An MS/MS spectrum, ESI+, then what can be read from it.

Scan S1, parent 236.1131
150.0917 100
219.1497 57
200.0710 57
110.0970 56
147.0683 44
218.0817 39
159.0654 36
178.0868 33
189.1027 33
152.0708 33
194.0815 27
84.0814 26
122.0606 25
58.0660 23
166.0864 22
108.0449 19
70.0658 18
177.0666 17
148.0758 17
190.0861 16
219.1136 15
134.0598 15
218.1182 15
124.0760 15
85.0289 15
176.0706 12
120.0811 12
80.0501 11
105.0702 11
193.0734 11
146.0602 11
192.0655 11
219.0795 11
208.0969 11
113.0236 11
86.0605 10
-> Ion formula probably C9H18NO6+. Observed at 2.5 min.

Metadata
Organism or sample type: Cyrtopodium glutiniferum
MS platform: Q Exactive Plus
Preparation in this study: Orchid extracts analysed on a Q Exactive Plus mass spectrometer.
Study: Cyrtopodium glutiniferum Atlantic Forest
